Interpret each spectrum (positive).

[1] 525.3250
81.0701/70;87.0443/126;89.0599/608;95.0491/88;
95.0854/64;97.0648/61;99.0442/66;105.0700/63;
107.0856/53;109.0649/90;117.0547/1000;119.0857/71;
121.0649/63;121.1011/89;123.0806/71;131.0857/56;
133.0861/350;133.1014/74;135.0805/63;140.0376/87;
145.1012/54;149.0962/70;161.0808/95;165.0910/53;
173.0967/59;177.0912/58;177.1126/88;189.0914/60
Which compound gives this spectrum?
Ranked ion formulas (unconfirmed): C29H49O6S+ (score 0.77, explains 96%). Assuming C29H49O6S+: peaks explained: 189.0914 C12H13O2+, 177.0912 C11H13O2+, 173.0967 C12H13O+, 165.0910 C10H13O2+, 161.0808 C7H13O4+, 149.0962 C10H13O+, 135.0805 C9H11O+, 133.1014 C10H13+, 131.0857 C10H11+, 123.0806 C8H11O+, 121.1011 C9H13+, 121.0649 C8H9O+, 119.0857 C9H11+, 117.0547 C5H9O3+, 109.0649 C7H9O+, 107.0856 C8H11+, 105.0700 C8H9+, 99.0442 C5H7O2+, 97.0648 C6H9O+, 95.0854 C7H11+, 95.0491 C6H7O+, 87.0443 C4H7O2+, 81.0701 C6H9+. RT 5.9 min.

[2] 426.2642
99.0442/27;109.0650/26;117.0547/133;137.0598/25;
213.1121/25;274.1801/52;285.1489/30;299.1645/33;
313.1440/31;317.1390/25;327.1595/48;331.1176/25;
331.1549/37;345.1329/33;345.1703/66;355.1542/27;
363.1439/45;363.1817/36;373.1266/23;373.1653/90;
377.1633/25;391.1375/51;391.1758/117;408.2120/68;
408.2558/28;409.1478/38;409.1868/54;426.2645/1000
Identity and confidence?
Fragments with one fitting formula: 137.0598 C8H9O2+, 117.0547 C5H9O3+, 109.0650 C7H9O+, 99.0442 C5H7O2+. RT 5.8 min.

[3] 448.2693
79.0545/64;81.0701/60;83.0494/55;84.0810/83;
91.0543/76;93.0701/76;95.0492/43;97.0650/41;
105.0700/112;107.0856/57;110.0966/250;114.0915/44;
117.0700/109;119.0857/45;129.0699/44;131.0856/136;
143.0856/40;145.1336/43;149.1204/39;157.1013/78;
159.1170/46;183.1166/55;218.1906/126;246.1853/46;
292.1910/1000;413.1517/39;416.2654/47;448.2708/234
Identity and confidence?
Ion formula probably C25H38NO6+. RT 5.7 min.
Fragment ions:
m/z 79.0545 C6H7+
m/z 81.0701 C6H9+
m/z 83.0494 C5H7O+
m/z 84.0810 C5H10N+
m/z 91.0543 C7H7+
m/z 93.0701 C7H9+
m/z 95.0492 C6H7O+
m/z 97.0650 C6H9O+
m/z 105.0700 C8H9+
m/z 107.0856 C8H11+
m/z 110.0966 C7H12N+
m/z 114.0915 C6H12NO+
m/z 117.0700 C9H9+
m/z 119.0857 C9H11+
m/z 129.0699 C10H9+
m/z 131.0856 C10H11+
m/z 143.0856 C11H11+
m/z 157.1013 C12H13+
m/z 159.1170 C12H15+
m/z 183.1166 C14H15+
m/z 218.1906 C15H24N+
m/z 246.1853 C16H24NO+
m/z 292.1910 C17H26NO3+
m/z 448.2708 C25H38NO6+ precursor

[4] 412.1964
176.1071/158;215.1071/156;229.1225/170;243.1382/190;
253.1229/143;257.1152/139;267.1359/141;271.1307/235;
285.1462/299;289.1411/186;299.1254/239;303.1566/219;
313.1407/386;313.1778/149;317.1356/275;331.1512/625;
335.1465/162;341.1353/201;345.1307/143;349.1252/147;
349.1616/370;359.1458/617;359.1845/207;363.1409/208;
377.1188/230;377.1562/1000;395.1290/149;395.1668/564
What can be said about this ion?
Ion formula C20H30NO8+; adduct and structure open. A better scan would help confirm this. RT 5.7 min.

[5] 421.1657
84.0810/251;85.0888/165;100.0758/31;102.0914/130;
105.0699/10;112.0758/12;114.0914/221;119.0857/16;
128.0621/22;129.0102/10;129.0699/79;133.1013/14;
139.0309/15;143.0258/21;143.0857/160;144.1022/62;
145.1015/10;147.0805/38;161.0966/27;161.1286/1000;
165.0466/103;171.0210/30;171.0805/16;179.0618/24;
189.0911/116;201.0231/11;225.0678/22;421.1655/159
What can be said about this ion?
Fragments with one fitting formula: 161.1286 C7H17N2O2+, 144.1022 C7H14NO2+, 143.0857 C11H11+, 129.0699 C10H9+, 114.0914 C6H12NO+, 102.0914 C5H12NO+, 84.0810 C5H10N+. Ranked ion formulas (unconfirmed): C23H27ClN2NaO2+ (score 0.13, explains 97%). RT 5.9 min.

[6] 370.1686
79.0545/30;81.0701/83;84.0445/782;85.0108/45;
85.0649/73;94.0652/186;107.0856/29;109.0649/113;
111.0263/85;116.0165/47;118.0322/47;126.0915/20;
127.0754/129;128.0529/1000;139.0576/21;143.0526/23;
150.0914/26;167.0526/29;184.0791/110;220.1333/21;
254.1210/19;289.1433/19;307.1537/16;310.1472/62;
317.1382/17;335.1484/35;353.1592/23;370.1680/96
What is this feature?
Ion C18H28NO5S+, likely [M+H]+ of C18H27NO5S; structure open. RT 5.8 min.
Fragment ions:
m/z 81.0701 C6H9+
m/z 84.0445 C4H6NO+
m/z 85.0108 C4H5S+
m/z 85.0649 C5H9O+
m/z 94.0652 C6H8N+
m/z 109.0649 C7H9O+
m/z 111.0263 C6H7S+
m/z 116.0165 C4H6NOS+
m/z 118.0322 C4H8NOS+
m/z 127.0754 C7H11O2+
m/z 128.0529 C6H10NS+
m/z 184.0791 C9H14NOS+
m/z 310.1472 C16H24NO3S+
m/z 370.1680 C18H28NO5S+ precursor

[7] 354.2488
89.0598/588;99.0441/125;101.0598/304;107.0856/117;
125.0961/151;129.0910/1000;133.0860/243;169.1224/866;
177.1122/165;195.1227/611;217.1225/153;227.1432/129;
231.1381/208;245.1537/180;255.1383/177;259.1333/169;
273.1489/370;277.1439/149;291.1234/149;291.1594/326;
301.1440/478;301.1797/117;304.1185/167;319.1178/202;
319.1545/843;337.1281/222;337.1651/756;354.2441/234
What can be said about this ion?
Ion C16H36NO7+, likely [M+NH4]+ of C16H32O7; structure open. Some main peaks are unassigned, so the spectrum may be mixed. RT 5.9 min.

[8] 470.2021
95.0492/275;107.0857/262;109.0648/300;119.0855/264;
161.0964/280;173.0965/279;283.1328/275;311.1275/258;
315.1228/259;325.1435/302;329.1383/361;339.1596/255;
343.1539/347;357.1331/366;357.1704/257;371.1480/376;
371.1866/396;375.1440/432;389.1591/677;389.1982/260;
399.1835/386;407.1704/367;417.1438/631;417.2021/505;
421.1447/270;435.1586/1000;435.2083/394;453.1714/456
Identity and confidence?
Ion formula C22H32NO10+; adduct and structure open. RT 5.7 min.
Fragment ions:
m/z 95.0492 C6H7O+
m/z 107.0857 C8H11+
m/z 109.0648 C7H9O+
m/z 119.0855 C9H11+
m/z 161.0964 C11H13O+
m/z 173.0965 C12H13O+
m/z 311.1275 C19H19O4+
m/z 325.1435 C20H21O4+
m/z 329.1383 C19H21O5+
m/z 339.1596 C21H23O4+
m/z 343.1539 C20H23O5+
m/z 357.1331 C20H21O6+
m/z 357.1704 C21H25O5+
m/z 375.1440 C20H23O7+
m/z 389.1591 C21H25O7+
m/z 407.1704 C21H27O8+

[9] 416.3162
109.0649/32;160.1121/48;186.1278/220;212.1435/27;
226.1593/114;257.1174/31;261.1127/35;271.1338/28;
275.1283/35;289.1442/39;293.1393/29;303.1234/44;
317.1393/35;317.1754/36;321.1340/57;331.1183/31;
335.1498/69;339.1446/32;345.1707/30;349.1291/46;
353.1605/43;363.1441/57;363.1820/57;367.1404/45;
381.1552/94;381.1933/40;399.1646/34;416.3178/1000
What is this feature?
Ion formula probably C26H42NO3+. A better scan would help confirm this. RT 5.9 min.

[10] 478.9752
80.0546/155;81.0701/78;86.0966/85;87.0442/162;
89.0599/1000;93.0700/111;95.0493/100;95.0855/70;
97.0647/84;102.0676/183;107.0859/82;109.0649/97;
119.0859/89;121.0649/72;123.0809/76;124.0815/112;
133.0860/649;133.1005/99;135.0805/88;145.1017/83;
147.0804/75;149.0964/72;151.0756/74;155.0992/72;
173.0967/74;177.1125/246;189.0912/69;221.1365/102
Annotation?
Fragments with one fitting formula: 151.0756 C9H11O2+, 149.0964 C10H13O+, 135.0805 C9H11O+, 133.0860 C6H13O3+, 123.0809 C8H11O+, 121.0649 C8H9O+, 119.0859 C9H11+, 109.0649 C7H9O+, 107.0859 C8H11+, 97.0647 C6H9O+, 95.0855 C7H11+, 95.0493 C6H7O+, 93.0700 C7H9+, 89.0599 C4H9O2+, 87.0442 C4H7O2+, 86.0966 C5H12N+, 81.0701 C6H9+. RT 5.9 min.

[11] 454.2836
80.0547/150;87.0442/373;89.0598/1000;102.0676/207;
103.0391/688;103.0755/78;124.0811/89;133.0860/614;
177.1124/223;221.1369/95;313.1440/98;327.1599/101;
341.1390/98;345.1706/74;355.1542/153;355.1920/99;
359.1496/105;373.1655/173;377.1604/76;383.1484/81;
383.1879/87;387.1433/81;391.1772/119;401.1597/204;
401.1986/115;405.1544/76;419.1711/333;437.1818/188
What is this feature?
Fragments with one fitting formula: 133.0860 C6H13O3+, 103.0755 C5H11O2+, 103.0391 C4H7O3+, 89.0598 C4H9O2+, 87.0442 C4H7O2+. RT 5.9 min.

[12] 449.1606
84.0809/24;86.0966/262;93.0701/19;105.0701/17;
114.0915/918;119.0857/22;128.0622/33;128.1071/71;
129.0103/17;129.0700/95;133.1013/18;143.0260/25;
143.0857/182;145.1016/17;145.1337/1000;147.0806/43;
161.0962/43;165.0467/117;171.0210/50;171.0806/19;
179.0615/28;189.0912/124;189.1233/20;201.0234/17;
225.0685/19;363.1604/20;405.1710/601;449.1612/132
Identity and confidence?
Ion formula probably C20H31Cl2N2O5+. RT 5.8 min.
Fragment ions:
m/z 86.0966 C5H12N+
m/z 114.0915 C6H12NO+
m/z 128.1071 C7H14NO+
m/z 129.0700 C10H9+
m/z 143.0857 C11H11+
m/z 145.1337 C7H17N2O+
m/z 147.0806 C10H11O+
m/z 161.0962 C11H13O+
m/z 165.0467 C10H10Cl+
m/z 171.0210 C8H8ClO2+
m/z 189.0912 C12H13O2+
m/z 405.1710 C19H31Cl2N2O3+
m/z 449.1612 C20H31Cl2N2O5+ precursor

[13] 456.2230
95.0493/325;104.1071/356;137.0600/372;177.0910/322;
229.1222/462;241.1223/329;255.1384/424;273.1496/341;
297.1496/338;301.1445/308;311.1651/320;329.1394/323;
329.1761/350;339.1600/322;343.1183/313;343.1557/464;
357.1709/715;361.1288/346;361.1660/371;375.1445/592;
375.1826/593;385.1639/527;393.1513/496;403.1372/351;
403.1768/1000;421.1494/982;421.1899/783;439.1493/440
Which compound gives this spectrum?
Ion formula C22H34NO9+; adduct and structure open. RT 5.6 min.
Fragment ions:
m/z 95.0493 C6H7O+
m/z 137.0600 C8H9O2+
m/z 177.0910 C11H13O2+
m/z 229.1222 C15H17O2+
m/z 241.1223 C16H17O2+
m/z 273.1496 C17H21O3+
m/z 297.1496 C19H21O3+
m/z 311.1651 C20H23O3+
m/z 329.1394 C19H21O5+
m/z 339.1600 C21H23O4+
m/z 343.1183 C19H19O6+
m/z 357.1709 C21H25O5+
m/z 361.1288 C19H21O7+
m/z 375.1445 C20H23O7+
m/z 385.1639 C22H25O6+

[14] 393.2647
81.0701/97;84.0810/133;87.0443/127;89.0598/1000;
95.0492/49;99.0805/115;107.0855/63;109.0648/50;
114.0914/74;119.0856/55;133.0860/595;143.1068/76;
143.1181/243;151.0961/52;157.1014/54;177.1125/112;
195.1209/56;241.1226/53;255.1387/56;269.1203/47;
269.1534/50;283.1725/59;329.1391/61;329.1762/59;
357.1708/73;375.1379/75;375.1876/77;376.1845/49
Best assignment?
Fragments with one fitting formula: 157.1014 C12H13+, 143.1181 C7H15N2O+, 143.1068 C8H15O2+, 133.0860 C6H13O3+, 119.0856 C9H11+, 114.0914 C6H12NO+, 107.0855 C8H11+, 99.0805 C6H11O+, 89.0598 C4H9O2+, 87.0443 C4H7O2+, 84.0810 C5H10N+, 81.0701 C6H9+. RT 5.7 min.

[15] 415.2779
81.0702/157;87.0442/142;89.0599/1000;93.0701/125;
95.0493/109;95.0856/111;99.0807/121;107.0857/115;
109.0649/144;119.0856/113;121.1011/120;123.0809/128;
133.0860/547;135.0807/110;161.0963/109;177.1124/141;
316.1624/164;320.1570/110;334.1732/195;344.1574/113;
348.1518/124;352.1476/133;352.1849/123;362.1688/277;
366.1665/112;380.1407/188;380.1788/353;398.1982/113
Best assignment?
Fragments with one fitting formula: 135.0807 C9H11O+, 133.0860 C6H13O3+, 123.0809 C8H11O+, 121.1011 C9H13+, 119.0856 C9H11+, 109.0649 C7H9O+, 107.0857 C8H11+, 99.0807 C6H11O+, 95.0856 C7H11+, 95.0493 C6H7O+, 93.0701 C7H9+, 89.0599 C4H9O2+, 87.0442 C4H7O2+, 81.0702 C6H9+. RT 5.8 min.

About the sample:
Source given for the study: Ocean Environmental Samples
Acquired on: Q Exactive
Method: Q Exactive
Title: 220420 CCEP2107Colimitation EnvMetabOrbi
